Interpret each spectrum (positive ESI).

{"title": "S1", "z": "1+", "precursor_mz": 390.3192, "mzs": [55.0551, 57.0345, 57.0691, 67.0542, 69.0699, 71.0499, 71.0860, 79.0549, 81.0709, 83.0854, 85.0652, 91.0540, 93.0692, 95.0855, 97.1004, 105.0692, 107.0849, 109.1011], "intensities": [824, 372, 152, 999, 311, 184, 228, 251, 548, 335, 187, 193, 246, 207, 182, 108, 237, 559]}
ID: C21H44NO5+; most likely C21H40O5 as [M+NH4]+. No structure assigned. RT 2383 s.
Peak formulas, by exact mass: 55.0551 = C4H7+; 57.0345 = C3H5O+; 57.0691 = C4H9+; 67.0542 = C5H7+; 69.0699 = C5H9+; 71.0499 = C4H7O+; 71.0860 = C5H11+; 79.0549 = C6H7+; 81.0709 = C6H9+; 83.0854 = C6H11+; 85.0652 = C5H9O+; 91.0540 = C7H7+; 93.0692 = C7H9+; 95.0855 = C7H11+; 97.1004 = C7H13+; 105.0692 = C8H9+; 107.0849 = C8H11+; 109.1011 = C8H13+

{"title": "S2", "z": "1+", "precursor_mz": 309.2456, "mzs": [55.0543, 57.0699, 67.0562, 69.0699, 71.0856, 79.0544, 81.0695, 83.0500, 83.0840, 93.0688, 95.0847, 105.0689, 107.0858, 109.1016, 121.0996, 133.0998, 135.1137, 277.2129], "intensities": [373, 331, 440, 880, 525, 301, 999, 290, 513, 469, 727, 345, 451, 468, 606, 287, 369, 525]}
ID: Low-mass fragments fit 109.1016 C8H13+, 107.0858 C8H11+, 83.0840 C6H11+, 83.0500 C5H7O+, 81.0695 C6H9+, 79.0544 C6H7+, 71.0856 C5H11+, 69.0699 C5H9+, 57.0699 C4H9+, 55.0543 C4H7+. No formula scored well. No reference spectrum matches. RT 2384 s.

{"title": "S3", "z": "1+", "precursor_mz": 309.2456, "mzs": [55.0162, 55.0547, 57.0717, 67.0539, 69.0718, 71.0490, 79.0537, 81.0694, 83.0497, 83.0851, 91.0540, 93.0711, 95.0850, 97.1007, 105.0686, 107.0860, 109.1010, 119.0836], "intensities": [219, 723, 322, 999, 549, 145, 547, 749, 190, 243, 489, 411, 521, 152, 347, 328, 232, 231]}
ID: Low-mass fragments fit 109.1010 C8H13+, 107.0860 C8H11+, 97.1007 C7H13+, 91.0540 C7H7+, 83.0851 C6H11+, 67.0539 C5H7+, 55.0547 C4H7+, 55.0162 C3H3O+. Possible markers: 91.0540 (benzyl or tropylium). No formula scored well. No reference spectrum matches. RT 2384 s.

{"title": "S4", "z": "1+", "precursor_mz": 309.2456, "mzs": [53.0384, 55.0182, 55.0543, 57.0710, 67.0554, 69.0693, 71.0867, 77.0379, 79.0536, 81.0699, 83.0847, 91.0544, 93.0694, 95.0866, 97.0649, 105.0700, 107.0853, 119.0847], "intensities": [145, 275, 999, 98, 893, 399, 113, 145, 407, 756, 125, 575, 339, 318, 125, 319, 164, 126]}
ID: Low-mass fragments fit 107.0853 C8H11+, 105.0700 C8H9+, 95.0866 C7H11+, 93.0694 C7H9+, 91.0544 C7H7+, 83.0847 C6H11+, 81.0699 C6H9+, 71.0867 C5H11+, 69.0693 C5H9+, 67.0554 C5H7+, 57.0710 C4H9+, 55.0543 C4H7+, 55.0182 C3H3O+, 53.0384 C4H5+. Possible markers: 91.0544 (benzyl or tropylium). No formula scored well. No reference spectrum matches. RT 2384 s.

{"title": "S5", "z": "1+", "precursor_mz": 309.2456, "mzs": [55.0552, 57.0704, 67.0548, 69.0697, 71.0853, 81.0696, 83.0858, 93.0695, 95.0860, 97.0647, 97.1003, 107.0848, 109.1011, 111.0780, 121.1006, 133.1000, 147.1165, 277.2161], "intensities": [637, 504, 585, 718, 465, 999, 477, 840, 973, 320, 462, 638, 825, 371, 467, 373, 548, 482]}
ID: Low-mass fragments fit 109.1011 C8H13+, 97.1003 C7H13+, 95.0860 C7H11+, 93.0695 C7H9+, 83.0858 C6H11+, 81.0696 C6H9+, 71.0853 C5H11+, 69.0697 C5H9+, 67.0548 C5H7+, 57.0704 C4H9+, 55.0552 C4H7+. No formula scored well. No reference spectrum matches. RT 2388 s.

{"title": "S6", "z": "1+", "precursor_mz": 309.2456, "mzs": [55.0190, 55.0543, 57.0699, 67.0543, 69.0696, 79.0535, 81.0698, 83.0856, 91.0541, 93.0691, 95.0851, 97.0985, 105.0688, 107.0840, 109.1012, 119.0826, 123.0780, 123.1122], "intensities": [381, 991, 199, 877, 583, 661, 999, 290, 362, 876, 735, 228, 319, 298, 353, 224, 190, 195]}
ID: Low-mass fragments fit 109.1012 C8H13+, 95.0851 C7H11+, 91.0541 C7H7+, 83.0856 C6H11+, 81.0698 C6H9+, 69.0696 C5H9+, 67.0543 C5H7+, 57.0699 C4H9+, 55.0543 C4H7+, 55.0190 C3H3O+. Possible markers: 91.0541 (benzyl or tropylium). No formula scored well. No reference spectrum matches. RT 2389 s.

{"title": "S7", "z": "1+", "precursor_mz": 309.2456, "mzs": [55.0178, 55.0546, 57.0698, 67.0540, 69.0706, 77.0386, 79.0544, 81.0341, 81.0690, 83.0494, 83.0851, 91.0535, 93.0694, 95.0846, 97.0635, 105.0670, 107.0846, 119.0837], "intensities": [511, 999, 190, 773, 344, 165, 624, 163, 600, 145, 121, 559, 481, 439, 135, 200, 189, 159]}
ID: Low-mass fragments fit 93.0694 C7H9+, 83.0851 C6H11+, 79.0544 C6H7+, 77.0386 C6H5+, 69.0706 C5H9+, 67.0540 C5H7+, 57.0698 C4H9+, 55.0546 C4H7+, 55.0178 C3H3O+. No formula scored well. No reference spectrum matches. RT 2389 s.

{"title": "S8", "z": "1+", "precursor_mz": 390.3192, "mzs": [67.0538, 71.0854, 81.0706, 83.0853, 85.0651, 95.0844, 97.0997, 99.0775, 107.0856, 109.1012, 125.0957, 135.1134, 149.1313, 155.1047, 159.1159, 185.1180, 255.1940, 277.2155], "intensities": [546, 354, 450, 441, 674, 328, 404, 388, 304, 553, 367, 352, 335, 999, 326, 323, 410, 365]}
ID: C21H44NO5+; most likely C21H40O5 as [M+NH4]+. No structure assigned. RT 2389 s.
Peak formulas, by exact mass: 67.0538 = C5H7+; 71.0854 = C5H11+; 81.0706 = C6H9+; 83.0853 = C6H11+; 85.0651 = C5H9O+; 95.0844 = C7H11+; 97.0997 = C7H13+; 107.0856 = C8H11+; 109.1012 = C8H13+; 125.0957 = C8H13O+; 149.1313 = C11H17+; 155.1047 = C9H15O2+; 159.1159 = C12H15+; 185.1180 = C10H17O3+; 277.2155 = C18H29O2+ (C3H15NO3 lost)

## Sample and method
Species: Sarcandra hainanensis
Mass spectrometer: 6520B Q-TOF LC/MS
Material: plant extract
Title: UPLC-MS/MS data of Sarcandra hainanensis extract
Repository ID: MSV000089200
